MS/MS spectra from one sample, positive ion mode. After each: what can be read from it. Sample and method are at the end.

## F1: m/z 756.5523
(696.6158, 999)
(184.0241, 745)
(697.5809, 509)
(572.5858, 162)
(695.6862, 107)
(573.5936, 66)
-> Best ion formula, uncertain: C42H79NO8P+. Retention time: 54.6 min.

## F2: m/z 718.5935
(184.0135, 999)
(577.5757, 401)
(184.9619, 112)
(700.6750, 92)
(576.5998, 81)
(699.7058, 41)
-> Tentatively the lipid PE-Cer 38:1;O2 (C40H81N2O6P, [M+H]+). The selected precursor is its M+1 isotope peak. Estimated probability 0.64. Retention time: 54.7 min.

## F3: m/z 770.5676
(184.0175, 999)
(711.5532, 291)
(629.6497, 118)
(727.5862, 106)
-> Best ion formula, uncertain: C43H81NO8P+. This scan alone may not settle the call. Retention time: 54.8 min.

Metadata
Sample origin: Homo sapiens
Mass spectrometer: LTQ Orbitrap Velos
Study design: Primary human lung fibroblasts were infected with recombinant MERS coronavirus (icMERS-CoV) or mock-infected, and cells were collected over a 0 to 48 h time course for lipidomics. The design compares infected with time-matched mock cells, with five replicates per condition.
Sample: treatment: mock infection (no virus); material: primary lung fibroblasts; time: 36 h; method: lipidomics LC-MS/MS, positive mode, HSS T3, LTQ Orbitrap Velos
Title: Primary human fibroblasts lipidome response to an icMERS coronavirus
